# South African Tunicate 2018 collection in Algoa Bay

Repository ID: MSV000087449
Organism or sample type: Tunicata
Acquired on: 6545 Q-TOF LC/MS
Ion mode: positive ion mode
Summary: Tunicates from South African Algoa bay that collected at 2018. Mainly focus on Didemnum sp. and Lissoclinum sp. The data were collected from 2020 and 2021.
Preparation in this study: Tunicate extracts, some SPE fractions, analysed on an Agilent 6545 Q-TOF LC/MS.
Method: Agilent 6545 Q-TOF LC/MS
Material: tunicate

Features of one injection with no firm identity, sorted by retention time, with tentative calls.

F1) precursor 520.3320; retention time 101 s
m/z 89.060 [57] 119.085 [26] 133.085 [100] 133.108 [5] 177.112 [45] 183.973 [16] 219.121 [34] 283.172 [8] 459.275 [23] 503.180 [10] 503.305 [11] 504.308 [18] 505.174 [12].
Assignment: Tentatively undecaethylene glycol, OCCOCCOCCOCCOCCOCCOCCOCCOCCOCCOCCO (C22H46O12, [M+NH4]+). Likely class: Organooxygen compounds.
Chance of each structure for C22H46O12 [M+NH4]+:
0.59 undecaethylene glycol, OCCOCCOCCOCCOCCOCCOCCOCCOCCOCCOCCO
0.41 other
Annotated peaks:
503.305 C22H47O12+ loss of NH3
183.973 C2H2NO9+
177.112 C8H17O4+
133.085 C6H13O3+
119.085 C9H11+
89.060 C4H9O2+

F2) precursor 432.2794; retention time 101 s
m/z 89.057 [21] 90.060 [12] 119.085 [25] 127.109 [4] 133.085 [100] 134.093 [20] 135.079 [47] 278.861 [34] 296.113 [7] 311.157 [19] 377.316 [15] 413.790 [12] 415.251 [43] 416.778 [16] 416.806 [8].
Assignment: Best ion formula, uncertain: C18H42NO10+. This scan alone may not settle the call.

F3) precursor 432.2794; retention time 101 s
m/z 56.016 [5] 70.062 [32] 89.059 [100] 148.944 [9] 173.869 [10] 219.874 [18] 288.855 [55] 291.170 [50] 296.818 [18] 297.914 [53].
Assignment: Best ion formula, uncertain: C18H42NO10+. This scan alone may not settle the call. Some main peaks are unassigned, so the spectrum may be mixed.

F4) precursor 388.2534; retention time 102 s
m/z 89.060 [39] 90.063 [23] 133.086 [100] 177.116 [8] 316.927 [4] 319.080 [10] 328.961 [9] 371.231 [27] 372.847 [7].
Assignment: [M+NH4]+ of C16H34O9, probably Octaethylene glycol, OCCOCCOCCOCCOCCOCCOCCOCCO. Likely class: Organooxygen compounds. This scan alone may not settle the call.
Chance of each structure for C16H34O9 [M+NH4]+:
0.81 Octaethylene glycol, OCCOCCOCCOCCOCCOCCOCCOCCO
0.19 other
Annotated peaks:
133.086 C6H13O3+ (piece *CCOCCOCCO)
89.060 C4H9O2+ (piece *CCOCCO)

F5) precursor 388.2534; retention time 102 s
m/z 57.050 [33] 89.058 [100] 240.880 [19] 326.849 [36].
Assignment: Best ion formula, uncertain: C16H38NO9+.

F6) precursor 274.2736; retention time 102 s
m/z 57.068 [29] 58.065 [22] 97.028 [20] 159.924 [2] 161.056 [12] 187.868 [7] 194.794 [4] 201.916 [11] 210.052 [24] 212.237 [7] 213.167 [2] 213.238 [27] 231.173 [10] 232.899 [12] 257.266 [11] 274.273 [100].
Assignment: Best ion formula, uncertain: C16H36NO2+.

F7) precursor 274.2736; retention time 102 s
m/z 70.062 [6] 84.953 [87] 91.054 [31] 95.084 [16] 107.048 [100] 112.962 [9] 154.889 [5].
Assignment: Best ion formula, uncertain: C16H36NO2+.

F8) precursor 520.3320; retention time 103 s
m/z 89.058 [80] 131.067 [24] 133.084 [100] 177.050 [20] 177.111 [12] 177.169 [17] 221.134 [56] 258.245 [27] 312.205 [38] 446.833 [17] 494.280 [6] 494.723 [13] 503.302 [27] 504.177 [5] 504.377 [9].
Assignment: Composition C22H50NO12+; not identified further. Some main peaks are unassigned, so the spectrum may be mixed.

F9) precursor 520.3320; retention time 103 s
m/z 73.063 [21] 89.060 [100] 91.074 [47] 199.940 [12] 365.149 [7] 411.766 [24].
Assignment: Composition C22H50NO12+; not identified further. This scan alone may not settle the call.

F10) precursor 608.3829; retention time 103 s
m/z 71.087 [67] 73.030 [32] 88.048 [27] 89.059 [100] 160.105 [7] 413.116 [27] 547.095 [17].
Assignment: Best ion formula, uncertain: C26H58NO14+. This scan alone may not settle the call.

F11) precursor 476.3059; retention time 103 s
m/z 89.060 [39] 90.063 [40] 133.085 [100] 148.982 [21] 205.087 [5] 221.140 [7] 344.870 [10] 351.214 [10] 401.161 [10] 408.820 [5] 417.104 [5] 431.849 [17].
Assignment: Best ion formula, uncertain: C20H46NO11+.

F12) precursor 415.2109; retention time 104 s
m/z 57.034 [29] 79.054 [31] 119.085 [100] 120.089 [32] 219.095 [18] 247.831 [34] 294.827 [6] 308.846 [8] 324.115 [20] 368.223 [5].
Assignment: Composition C24H31O6+; not identified further. This scan alone may not settle the call.
Annotated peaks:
119.085 C9H11+
79.054 C6H7+
57.034 C3H5O+

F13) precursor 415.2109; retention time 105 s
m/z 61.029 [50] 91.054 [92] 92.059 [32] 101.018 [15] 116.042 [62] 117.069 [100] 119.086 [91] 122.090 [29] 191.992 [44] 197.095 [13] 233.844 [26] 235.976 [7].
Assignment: Best ion formula, uncertain: C24H31O6+.
Annotated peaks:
119.086 C9H11+
117.069 C9H9+
91.054 C7H7+
61.029 C2H5O2+

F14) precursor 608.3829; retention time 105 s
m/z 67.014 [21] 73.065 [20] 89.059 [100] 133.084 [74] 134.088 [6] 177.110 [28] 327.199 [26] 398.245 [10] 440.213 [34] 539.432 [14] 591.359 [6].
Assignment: Composition C26H58NO14+; not identified further. This scan alone may not settle the call.

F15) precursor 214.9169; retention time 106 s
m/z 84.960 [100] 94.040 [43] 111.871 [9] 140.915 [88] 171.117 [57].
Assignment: Formula: undetermined. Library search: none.

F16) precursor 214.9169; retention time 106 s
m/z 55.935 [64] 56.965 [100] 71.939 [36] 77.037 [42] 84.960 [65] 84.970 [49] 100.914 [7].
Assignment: Reads as inorganic or metal-containing ion.

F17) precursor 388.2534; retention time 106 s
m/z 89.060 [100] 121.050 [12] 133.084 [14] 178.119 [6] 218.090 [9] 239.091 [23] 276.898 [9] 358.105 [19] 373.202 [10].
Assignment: [M+NH4]+ of C16H34O9, probably Octaethylene glycol, OCCOCCOCCOCCOCCOCCOCCOCCO.
Chance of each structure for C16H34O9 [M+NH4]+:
0.75 Octaethylene glycol, OCCOCCOCCOCCOCCOCCOCCOCCO
0.25 other
Annotated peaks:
121.050 C4H9O4+
89.060 C4H9O2+ (piece *CCOCCO)

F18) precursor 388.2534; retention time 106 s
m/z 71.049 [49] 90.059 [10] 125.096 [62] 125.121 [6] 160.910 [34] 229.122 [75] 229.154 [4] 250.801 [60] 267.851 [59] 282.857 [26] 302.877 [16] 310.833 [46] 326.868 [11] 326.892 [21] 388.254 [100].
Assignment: Best ion formula, uncertain: C16H38NO9+. This scan alone may not settle the call. Some main peaks are unassigned, so the spectrum may be mixed.

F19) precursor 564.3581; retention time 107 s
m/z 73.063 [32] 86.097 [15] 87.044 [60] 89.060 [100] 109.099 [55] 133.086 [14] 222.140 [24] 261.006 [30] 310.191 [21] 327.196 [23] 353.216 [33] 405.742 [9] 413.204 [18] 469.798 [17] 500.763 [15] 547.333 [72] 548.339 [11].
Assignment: [M+NH4]+ of C24H50O13, probably dodecaethylene glycol, OCCOCCOCCOCCOCCOCCOCCOCCOCCOCCOCCOCCO.
Chance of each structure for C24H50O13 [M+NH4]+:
0.87 dodecaethylene glycol, OCCOCCOCCOCCOCCOCCOCCOCCOCCOCCOCCOCCO
0.13 other
Annotated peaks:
547.333 C24H51O13+ loss of NH3
310.191 C21H26O2+•
222.140 C17H18+•
133.086 C6H13O3+ (piece *CCOCCOCCO)
89.060 C4H9O2+ (piece *CCOCCO)
87.044 C4H7O2+

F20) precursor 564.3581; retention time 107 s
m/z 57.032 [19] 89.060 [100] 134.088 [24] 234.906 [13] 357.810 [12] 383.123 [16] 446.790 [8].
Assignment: [M+NH4]+ of C24H50O13, probably dodecaethylene glycol, OCCOCCOCCOCCOCCOCCOCCOCCOCCOCCOCCOCCO.
Chance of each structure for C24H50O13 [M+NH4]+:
0.75 dodecaethylene glycol, OCCOCCOCCOCCOCCOCCOCCOCCOCCOCCOCCOCCO
0.25 other
Annotated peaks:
89.060 C4H9O2+ (piece *CCOCCO)

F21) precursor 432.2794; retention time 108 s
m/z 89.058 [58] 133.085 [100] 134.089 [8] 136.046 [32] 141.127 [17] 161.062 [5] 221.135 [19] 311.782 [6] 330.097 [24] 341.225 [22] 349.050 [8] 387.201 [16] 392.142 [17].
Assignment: Best ion formula, uncertain: C18H42NO10+. This scan alone may not settle the call.

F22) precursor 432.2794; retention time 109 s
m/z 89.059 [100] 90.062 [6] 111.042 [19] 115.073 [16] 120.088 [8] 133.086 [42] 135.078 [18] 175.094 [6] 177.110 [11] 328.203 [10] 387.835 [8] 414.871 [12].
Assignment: Best ion formula, uncertain: C18H42NO10+. This scan alone may not settle the call.
Annotated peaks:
133.086 C6H13O3+
89.059 C4H9O2+

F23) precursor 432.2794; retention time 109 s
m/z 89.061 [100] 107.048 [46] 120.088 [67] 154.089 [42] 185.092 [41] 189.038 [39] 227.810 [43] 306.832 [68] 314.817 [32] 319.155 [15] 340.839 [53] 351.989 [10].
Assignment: Best ion formula, uncertain: C18H42NO10+. This scan alone may not settle the call. Some main peaks are unassigned, so the spectrum may be mixed.

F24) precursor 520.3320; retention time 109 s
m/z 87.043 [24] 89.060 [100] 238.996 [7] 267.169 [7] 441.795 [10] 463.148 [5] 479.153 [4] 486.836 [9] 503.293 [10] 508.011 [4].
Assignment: [M+NH4]+ of C22H46O12, probably undecaethylene glycol, OCCOCCOCCOCCOCCOCCOCCOCCOCCOCCOCCO.
Chance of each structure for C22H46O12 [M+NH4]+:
0.83 undecaethylene glycol, OCCOCCOCCOCCOCCOCCOCCOCCOCCOCCOCCO
0.17 other
Annotated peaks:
89.060 C4H9O2+ (piece *CCOCCO)
87.043 C4H7O2+

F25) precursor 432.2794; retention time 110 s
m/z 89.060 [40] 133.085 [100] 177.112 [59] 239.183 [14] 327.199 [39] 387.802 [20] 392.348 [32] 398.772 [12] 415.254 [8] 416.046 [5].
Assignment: Likely Nonaethylene glycol, OCCOCCOCCOCCOCCOCCOCCOCCOCCO or a close isomer (C18H38O10, [M+NH4]+). Likely class: Organooxygen compounds.
Chance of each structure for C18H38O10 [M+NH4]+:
0.36 Nonaethylene glycol, OCCOCCOCCOCCOCCOCCOCCOCCOCCO
0.64 other
Annotated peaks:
415.254 C18H39O10+ loss of NH3
177.112 C8H17O4+
133.085 C6H13O3+
89.060 C4H9O2+
